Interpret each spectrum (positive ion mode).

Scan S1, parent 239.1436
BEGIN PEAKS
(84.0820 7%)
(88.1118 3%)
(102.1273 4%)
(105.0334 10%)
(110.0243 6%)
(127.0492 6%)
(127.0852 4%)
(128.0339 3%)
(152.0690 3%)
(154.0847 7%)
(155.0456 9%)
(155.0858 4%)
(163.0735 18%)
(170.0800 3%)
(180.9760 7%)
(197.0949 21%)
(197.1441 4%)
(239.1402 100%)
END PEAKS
Small ions: 155.0858 C12H11+, 102.1273 C6H16N+, 88.1118 C5H14N+. No formula scored well. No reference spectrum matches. RT = 899 s

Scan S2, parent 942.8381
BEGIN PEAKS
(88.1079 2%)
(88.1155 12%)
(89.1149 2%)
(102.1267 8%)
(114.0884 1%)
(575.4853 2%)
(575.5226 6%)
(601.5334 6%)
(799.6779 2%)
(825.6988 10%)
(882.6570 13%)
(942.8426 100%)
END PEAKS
Best ion formula, uncertain: C60H110NO6+. The selected precursor is its M+2 isotope peak. RT = 609 s

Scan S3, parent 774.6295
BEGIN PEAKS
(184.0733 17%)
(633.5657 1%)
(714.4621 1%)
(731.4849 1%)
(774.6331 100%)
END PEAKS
Tentatively the lipid PC O-36:2 (C44H86NO7P, [M+H]+). The selected precursor is its M+2 isotope peak. Confidence 0.63. RT = 457 s

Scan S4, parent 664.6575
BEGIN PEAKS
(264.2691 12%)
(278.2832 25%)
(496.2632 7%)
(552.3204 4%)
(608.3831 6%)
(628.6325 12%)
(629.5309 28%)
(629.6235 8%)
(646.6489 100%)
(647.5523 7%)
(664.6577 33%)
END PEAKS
Losses from the precursor: 2 H2O to 628.6325. Tentative formulas, best first: C43H86NO3+ 0.92. If right, neutral C43H85NO3, [M+H]+. Under C43H86NO3+: main product ions: 646.6489 C43H84NO2+, 629.6235 C43H81O2+, 278.2832 C19H36N+, 264.2691 C18H34N+. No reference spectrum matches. RT = 544 s

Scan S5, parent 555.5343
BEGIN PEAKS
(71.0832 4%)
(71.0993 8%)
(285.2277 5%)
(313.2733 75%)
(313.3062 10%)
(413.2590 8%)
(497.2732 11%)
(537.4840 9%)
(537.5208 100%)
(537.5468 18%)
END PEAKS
Losses from the precursor: H2O to 537.5208. Tentative formulas, best first: C35H71O4+ 0.96. If right, neutral C35H70O4, [M+H]+. Under C35H71O4+: main product ions: 537.5208 C35H69O3+, 313.2733 C19H37O3+. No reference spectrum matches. RT = 507 s

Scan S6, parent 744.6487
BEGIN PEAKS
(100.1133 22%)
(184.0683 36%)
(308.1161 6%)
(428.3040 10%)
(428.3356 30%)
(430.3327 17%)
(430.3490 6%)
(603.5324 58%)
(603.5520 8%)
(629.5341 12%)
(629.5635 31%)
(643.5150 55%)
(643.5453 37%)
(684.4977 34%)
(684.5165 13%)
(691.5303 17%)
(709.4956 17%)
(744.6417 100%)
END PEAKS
Best ion formula, uncertain: C47H86NO5+. RT = 489 s

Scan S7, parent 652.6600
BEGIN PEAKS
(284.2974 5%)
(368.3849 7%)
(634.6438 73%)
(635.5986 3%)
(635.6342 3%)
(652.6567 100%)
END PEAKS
Composition C42H86NO3+; not identified further. A better scan would help confirm this. RT = 546 s

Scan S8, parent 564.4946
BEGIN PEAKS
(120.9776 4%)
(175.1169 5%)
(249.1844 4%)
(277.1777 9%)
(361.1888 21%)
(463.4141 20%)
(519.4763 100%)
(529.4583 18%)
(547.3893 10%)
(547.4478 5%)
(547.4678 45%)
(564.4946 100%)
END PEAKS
Best ion formula, uncertain: C35H66NO4+. Confidence 0.53. RT = 468 s.
Peaks:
249.1844 C16H25O2+
277.1777 C17H25O3+
463.4141 C30H55O3+
519.4763 C34H63O3+
529.4583 C35H61O3+
547.4678 C35H63O4+
564.4946 C35H66NO4+ (precursor)

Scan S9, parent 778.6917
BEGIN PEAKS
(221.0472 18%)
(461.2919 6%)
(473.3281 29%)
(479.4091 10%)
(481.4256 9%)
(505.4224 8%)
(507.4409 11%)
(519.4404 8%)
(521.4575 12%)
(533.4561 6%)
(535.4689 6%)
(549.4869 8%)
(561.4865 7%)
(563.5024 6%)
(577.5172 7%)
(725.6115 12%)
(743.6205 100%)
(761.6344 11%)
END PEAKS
Composition C48H92NO6+; not identified further. RT = 588 s

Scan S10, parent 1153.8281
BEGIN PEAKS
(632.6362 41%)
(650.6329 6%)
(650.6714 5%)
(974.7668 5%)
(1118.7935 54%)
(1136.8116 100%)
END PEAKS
Best ion formula, uncertain: C60H117N2O18+. Another ion of the same compound would help confirm this. RT = 477 s

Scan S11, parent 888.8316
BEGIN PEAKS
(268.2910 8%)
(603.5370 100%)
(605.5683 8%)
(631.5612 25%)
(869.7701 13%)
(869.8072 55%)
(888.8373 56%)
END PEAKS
Best ion formula, uncertain: C57H110NO5+. A better scan would help confirm this. RT = 676 s

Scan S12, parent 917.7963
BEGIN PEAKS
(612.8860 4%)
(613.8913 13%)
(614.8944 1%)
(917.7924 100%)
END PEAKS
Best ion formula, uncertain: C59H106NaO5+. Another ion of the same compound would help confirm this. RT = 665 s

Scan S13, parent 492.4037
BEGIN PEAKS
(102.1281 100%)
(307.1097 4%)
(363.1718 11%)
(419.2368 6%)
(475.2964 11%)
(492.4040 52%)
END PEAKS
Small ions: 102.1281 C6H16N+. Tentative formulas, best first: C30H54NO4+ 0.42. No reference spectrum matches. RT = 565 s

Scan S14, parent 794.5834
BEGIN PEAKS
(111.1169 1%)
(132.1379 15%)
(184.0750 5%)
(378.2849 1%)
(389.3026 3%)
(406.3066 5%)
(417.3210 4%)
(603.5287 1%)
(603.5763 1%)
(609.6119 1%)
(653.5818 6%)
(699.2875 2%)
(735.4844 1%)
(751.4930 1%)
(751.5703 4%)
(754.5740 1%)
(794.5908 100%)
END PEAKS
Small ions: 132.1379 C7H18NO+, 111.1169 C8H15+. No formula scored well. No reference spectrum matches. RT = 464 s

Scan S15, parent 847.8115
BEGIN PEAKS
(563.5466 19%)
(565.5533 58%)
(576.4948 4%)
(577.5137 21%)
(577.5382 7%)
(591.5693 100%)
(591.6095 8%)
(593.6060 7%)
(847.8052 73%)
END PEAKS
Best ion formula, uncertain: C55H107O5+. RT = 675 s.
Peaks:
565.5533 C37H73O3+
591.5693 C39H75O3+
591.6095 C40H79O2+
847.8052 C55H107O5+ (precursor)

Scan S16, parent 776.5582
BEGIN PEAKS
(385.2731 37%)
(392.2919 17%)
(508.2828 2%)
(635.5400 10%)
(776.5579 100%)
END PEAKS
Tentatively the lipid PE O-40:7 (C45H78NO7P, [M+H]+). Confidence 0.51. RT = 431 s.
Peaks:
385.2731 C25H37O3+
508.2828 C27H43NO6P+
635.5400 C43H71O3+
776.5579 C45H79NO7P+ (precursor)

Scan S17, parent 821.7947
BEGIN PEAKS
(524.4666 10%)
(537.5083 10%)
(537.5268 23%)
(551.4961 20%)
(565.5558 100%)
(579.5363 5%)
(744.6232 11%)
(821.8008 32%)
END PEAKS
Best ion formula, uncertain: C53H105O5+. RT = 675 s.
Peaks:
565.5558 C37H73O3+
579.5363 C37H71O4+
821.8008 C53H105O5+ (precursor)

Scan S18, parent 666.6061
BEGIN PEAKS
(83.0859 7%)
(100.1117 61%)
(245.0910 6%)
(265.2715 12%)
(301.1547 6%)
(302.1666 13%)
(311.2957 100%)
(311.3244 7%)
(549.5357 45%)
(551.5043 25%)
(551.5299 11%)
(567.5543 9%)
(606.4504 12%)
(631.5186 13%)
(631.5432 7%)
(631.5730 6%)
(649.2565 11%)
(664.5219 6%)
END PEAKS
Best ion formula, uncertain: C41H80NO5+. A better scan would help confirm this. RT = 451 s

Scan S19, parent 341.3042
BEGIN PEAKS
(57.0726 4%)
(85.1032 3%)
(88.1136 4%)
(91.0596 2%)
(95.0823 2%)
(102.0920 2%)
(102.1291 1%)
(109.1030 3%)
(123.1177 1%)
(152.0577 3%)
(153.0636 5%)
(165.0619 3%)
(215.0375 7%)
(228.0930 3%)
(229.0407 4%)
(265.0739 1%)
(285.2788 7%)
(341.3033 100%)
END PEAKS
Best ion formula, uncertain: C21H41O3+. RT = 488 s

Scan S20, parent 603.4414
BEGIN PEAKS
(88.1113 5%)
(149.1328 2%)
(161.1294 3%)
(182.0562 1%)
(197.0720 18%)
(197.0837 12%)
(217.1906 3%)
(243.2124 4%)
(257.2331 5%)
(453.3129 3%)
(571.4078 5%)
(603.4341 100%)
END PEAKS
Small ions: 149.1328 C11H17+, 88.1113 C5H14N+. No formula scored well. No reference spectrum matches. RT = 603 s

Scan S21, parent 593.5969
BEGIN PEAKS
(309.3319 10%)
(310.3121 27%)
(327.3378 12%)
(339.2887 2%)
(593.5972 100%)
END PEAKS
Composition C38H77N2O2+; not identified further. A better scan would help confirm this. RT = 497 s

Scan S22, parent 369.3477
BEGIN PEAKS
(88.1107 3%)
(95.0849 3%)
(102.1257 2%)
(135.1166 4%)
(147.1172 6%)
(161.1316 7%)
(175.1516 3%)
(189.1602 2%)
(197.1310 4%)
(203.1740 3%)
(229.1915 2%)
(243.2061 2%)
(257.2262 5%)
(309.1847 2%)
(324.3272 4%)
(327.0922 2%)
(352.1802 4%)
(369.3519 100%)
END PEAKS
Losses from the precursor: CH3NO to 324.3272. Small ions: 161.1316 C12H17+, 147.1172 C11H15+, 135.1166 C10H15+, 95.0849 C7H11+. Tentative formulas, best first: C22H45N2O2+ 0.32. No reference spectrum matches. RT = 564 s

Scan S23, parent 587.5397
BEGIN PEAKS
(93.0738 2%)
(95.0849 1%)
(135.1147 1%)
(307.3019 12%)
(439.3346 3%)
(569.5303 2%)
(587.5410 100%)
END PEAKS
Losses from the precursor: H2O to 569.5303. Small ions: 95.0849 C7H11+. No formula scored well. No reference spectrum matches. RT = 441 s

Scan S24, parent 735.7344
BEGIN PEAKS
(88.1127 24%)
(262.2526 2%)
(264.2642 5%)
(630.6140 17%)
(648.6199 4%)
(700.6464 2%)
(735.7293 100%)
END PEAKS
Small ions: 88.1127 C5H14N+. Tentative formulas, best first: C47H95N2O3+ 0.09. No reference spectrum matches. RT = 513 s

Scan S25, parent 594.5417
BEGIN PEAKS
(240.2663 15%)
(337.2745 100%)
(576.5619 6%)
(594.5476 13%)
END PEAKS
Tentative formulas, best first: C37H72NO4+ 0.21. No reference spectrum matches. RT = 486 s

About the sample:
Source: Homo sapiens
Study design: Obese subfertile women underwent a very low energy diet with liquid meal replacement or standard dietary counseling and education. Plasma was profiled before and after the intervention to assess metabolic effects of weight reduction.
Material: plasma
Data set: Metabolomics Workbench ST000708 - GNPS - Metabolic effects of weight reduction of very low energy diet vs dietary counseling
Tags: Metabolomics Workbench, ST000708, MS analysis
